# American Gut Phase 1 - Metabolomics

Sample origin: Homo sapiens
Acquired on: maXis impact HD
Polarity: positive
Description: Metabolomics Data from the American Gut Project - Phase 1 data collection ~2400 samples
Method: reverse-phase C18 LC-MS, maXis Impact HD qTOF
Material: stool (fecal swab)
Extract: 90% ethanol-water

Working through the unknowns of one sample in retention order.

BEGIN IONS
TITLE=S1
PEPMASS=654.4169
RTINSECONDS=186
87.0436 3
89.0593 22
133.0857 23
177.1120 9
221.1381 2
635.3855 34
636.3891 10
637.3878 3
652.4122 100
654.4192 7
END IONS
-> [M+NH4]+ of C28H58O15; best candidate, uncertain: HO-PEG14-OH, OCCOCCOCCOCCOCCOCCOCCOCCOCCOCCOCCOCCOCCOCCO. What was isolated is the M+2 isotope of that ion.

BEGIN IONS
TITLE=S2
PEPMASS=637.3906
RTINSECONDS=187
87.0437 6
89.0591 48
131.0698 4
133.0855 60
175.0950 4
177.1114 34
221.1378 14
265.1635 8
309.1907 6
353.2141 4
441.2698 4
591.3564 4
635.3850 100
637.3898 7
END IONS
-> Ion formula probably C28H59O15+. What was isolated is the M+2 isotope of that ion.

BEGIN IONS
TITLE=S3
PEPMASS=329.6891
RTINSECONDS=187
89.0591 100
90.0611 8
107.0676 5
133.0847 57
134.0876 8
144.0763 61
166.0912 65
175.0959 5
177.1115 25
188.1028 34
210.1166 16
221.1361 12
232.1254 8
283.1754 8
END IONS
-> By mass alone: 89.0591 C4H9O2+. Commonly read as 89.0591 (polyethylene glycol unit), though other structures fit.

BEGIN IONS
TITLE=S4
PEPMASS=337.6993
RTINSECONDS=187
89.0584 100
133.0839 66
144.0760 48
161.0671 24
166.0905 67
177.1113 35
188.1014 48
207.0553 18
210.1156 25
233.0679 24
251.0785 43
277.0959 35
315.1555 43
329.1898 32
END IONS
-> Unknown.

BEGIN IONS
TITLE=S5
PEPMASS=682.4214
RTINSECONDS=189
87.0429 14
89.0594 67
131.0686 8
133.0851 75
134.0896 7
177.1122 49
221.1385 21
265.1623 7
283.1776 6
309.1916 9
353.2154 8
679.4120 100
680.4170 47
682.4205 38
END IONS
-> C29H64NO16+; most likely C29H60O16 as [M+NH4]+. No structure assigned. Class: Organooxygen compounds.
Peak assignments: 353.2154 C16H33O8+; 221.1385 C10H21O5+; 177.1122 C8H17O4+; 133.0851 C6H13O3+; 89.0594 C4H9O2+; 87.0429 C4H7O2+

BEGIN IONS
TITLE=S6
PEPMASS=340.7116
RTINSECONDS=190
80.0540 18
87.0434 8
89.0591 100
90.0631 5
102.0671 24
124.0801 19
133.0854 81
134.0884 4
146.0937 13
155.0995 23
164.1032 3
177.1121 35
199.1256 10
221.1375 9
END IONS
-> By mass alone: 133.0854 C6H13O3+, 89.0591 C4H9O2+, 87.0434 C4H7O2+. Commonly read as 133.0854 (polyethylene glycol unit), 89.0591 (polyethylene glycol unit), though other structures fit.

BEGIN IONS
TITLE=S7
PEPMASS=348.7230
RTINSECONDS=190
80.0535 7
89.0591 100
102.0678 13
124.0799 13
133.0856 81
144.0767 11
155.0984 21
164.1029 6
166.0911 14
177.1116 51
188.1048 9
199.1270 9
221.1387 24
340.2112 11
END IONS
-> By mass alone: 144.0767 C5H10N3O2+, 133.0856 C6H13O3+, 89.0591 C4H9O2+. Commonly read as 133.0856 (polyethylene glycol unit), 89.0591 (polyethylene glycol unit), though other structures fit.

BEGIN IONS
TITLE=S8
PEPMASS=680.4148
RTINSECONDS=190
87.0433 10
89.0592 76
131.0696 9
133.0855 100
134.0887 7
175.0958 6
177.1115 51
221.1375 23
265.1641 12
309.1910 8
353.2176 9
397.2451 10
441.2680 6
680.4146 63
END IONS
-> [M+H]+ of C30H62O16; best candidate, uncertain: HO-PEG15-OH, OCCOCCOCCOCCOCCOCCOCCOCCOCCOCCOCCOCCOCCOCCOCCO. What was isolated is the M+1 isotope of that ion.

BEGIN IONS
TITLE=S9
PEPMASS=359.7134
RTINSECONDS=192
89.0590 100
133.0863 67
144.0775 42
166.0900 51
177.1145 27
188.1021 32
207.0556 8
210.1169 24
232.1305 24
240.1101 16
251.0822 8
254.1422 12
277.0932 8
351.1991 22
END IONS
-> By mass alone: 89.0590 C4H9O2+. Commonly read as 89.0590 (polyethylene glycol unit), though other structures fit.

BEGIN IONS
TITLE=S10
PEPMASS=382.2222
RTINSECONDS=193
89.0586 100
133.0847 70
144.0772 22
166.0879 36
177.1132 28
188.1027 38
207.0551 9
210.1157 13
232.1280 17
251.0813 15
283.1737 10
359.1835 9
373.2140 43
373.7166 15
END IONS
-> Ion formula probably C20H32NO6+. A better scan would help confirm this.

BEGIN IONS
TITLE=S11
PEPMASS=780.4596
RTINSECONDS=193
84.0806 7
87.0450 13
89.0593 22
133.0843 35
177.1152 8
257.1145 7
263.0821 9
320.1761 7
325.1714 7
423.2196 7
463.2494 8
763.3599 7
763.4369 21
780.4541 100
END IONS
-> By mass alone: 89.0593 C4H9O2+, 84.0806 C5H10N+. Commonly read as 89.0593 (polyethylene glycol unit), 84.0806 (lysine or pipecolate immonium), though other structures fit.

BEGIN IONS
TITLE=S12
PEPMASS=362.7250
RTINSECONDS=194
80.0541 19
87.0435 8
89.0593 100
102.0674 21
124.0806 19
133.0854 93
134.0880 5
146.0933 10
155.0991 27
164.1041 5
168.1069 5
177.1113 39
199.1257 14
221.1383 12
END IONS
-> By mass alone: 133.0854 C6H13O3+, 89.0593 C4H9O2+, 87.0435 C4H7O2+. Commonly read as 133.0854 (polyethylene glycol unit), 89.0593 (polyethylene glycol unit), though other structures fit.

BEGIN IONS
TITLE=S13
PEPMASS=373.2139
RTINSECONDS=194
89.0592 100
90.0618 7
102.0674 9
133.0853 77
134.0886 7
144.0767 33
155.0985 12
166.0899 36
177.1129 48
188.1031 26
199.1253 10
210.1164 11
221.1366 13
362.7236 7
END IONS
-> Probably not a sample metabolite as such: magnesium adduct ion, MgC11H33N4O8+.

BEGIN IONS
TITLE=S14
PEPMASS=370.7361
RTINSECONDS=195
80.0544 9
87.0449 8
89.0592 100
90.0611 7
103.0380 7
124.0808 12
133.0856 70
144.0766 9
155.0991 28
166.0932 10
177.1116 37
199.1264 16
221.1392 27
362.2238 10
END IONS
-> By mass alone: 144.0766 C5H10N3O2+, 133.0856 C6H13O3+, 89.0592 C4H9O2+. Commonly read as 133.0856 (polyethylene glycol unit), 89.0592 (polyethylene glycol unit), though other structures fit.

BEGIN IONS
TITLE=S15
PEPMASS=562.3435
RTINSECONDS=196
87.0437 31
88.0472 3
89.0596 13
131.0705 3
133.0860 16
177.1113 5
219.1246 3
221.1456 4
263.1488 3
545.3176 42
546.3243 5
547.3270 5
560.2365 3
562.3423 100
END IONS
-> C24H52NO13+; most likely C24H48O13 as [M+NH4]+. No structure assigned. Class: Organooxygen compounds.
Ranked candidates for C24H48O13 [M+NH4]+: 21% CC(=O)OCCOCCOCCOCCOCCOCCOCCOCCOCCOCCOCCO (in silico); 79% none of these
Peak assignments: 562.3423 C24H52NO13+ precursor; 263.1488 C12H23O6+; 177.1113 C8H17O4+; 133.0860 C6H13O3+; 131.0705 C6H11O3+; 89.0596 C4H9O2+; 87.0437 C4H7O2+

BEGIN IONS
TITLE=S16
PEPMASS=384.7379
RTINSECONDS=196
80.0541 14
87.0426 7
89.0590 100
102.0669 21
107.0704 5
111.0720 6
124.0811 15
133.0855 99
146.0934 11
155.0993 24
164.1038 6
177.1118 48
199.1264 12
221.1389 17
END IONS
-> By mass alone: 133.0855 C6H13O3+, 89.0590 C4H9O2+. Commonly read as 133.0855 (polyethylene glycol unit), 89.0590 (polyethylene glycol unit), though other structures fit.

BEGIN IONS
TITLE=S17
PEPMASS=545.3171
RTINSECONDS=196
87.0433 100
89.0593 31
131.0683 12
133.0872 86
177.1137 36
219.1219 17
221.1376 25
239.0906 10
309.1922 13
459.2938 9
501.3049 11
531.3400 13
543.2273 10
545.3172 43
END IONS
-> Ion formula C24H49O13+; adduct and structure open.

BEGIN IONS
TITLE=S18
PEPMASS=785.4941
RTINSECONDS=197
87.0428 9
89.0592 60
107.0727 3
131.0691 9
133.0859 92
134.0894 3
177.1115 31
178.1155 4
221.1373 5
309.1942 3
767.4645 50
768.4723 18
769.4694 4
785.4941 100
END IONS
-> Likely HO-PEG17-OH, OCCOCCOCCOCCOCCOCCOCCOCCOCCOCCOCCOCCOCCOCCOCCOCCOCCO (C34H70O18, [M+NH4]+). What was isolated is the M+1 isotope of that ion.

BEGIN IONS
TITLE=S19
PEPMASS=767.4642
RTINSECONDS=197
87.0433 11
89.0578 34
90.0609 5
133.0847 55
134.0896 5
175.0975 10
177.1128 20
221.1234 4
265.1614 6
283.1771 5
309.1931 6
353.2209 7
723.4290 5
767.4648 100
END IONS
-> Ion formula probably C34H71O18+. A better scan would help confirm this.

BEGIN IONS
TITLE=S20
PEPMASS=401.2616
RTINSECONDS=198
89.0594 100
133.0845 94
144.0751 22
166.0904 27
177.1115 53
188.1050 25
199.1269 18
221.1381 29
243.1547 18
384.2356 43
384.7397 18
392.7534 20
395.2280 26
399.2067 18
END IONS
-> Mass differences fit NH3 to 384.2356. By mass alone: 89.0594 C4H9O2+. Commonly read as 89.0594 (polyethylene glycol unit), though other structures fit.

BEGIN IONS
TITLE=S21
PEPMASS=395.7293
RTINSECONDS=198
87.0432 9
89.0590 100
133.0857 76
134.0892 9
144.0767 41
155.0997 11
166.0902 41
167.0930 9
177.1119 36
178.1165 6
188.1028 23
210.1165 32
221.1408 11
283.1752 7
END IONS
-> By mass alone: 144.0767 C5H10N3O2+, 133.0857 C6H13O3+, 89.0590 C4H9O2+. Commonly read as 133.0857 (polyethylene glycol unit), 89.0590 (polyethylene glycol unit), though other structures fit.

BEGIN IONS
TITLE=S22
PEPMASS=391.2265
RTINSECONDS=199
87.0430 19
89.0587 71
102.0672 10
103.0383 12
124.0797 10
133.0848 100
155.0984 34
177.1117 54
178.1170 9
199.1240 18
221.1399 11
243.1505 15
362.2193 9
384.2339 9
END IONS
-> Probably not a sample metabolite as such: magnesium adduct ion, MgC14H36N2O7Na+.

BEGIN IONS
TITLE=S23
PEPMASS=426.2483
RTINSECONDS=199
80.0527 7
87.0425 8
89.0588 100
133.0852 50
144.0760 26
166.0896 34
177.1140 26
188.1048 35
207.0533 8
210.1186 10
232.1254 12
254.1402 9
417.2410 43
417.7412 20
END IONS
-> By mass alone: 144.0760 C5H10N3O2+, 133.0852 C6H13O3+. Commonly read as 133.0852 (polyethylene glycol unit), though other structures fit.

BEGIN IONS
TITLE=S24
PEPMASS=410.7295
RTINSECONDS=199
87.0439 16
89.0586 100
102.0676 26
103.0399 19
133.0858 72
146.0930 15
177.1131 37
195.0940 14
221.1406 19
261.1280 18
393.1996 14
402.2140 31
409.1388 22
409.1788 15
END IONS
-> By mass alone: 133.0858 C6H13O3+, 87.0439 C4H7O2+. Commonly read as 133.0858 (polyethylene glycol unit), though other structures fit.

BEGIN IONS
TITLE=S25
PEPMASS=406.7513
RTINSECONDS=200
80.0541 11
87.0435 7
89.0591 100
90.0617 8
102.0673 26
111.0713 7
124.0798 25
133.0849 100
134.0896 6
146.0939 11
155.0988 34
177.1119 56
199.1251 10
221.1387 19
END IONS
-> By mass alone: 89.0591 C4H9O2+, 87.0435 C4H7O2+. Commonly read as 89.0591 (polyethylene glycol unit), though other structures fit.

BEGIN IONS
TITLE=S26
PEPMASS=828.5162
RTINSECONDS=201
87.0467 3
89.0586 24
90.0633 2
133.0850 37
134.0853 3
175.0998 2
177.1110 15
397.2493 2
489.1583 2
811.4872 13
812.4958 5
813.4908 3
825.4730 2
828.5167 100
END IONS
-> [M+NH4]+ of C36H74O19; best candidate, uncertain: OCCOCCOCCOCCOCCOCCOCCOCCOCCOCCOCCOCCOCCOCCOCCOCCOCCOCCO. A better scan would help confirm this.
Ranked candidates for C36H74O19 [M+NH4]+: 65% OCCOCCOCCOCCOCCOCCOCCOCCOCCOCCOCCOCCOCCOCCOCCOCCOCCOCCO; 35% none of these
Peak assignments: 828.5167 C36H78NO19+ precursor; 811.4872 C36H75O19+ loss of NH3; 177.1110 C8H17O4+; 133.0850 C6H13O3+; 89.0586 C4H9O2+

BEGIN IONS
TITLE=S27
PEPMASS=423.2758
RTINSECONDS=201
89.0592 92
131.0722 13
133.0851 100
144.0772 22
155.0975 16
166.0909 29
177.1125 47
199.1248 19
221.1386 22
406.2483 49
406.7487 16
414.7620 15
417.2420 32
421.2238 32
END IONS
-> Mass differences fit NH3 to 406.2483. By mass alone: 89.0592 C4H9O2+. Commonly read as 89.0592 (polyethylene glycol unit), though other structures fit.

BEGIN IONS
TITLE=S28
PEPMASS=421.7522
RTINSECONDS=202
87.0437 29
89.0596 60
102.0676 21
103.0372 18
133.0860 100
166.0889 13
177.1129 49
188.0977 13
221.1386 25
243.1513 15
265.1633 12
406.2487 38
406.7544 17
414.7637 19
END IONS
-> By mass alone: 133.0860 C6H13O3+, 89.0596 C4H9O2+, 87.0437 C4H7O2+. Commonly read as 133.0860 (polyethylene glycol unit), 89.0596 (polyethylene glycol unit), though other structures fit.

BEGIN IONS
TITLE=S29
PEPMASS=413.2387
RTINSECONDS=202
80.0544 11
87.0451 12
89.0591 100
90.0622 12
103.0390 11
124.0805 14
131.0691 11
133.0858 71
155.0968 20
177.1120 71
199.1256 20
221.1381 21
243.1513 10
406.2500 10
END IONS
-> Probably not a sample metabolite as such: magnesium adduct ion, MgC15H39N3O6S+.
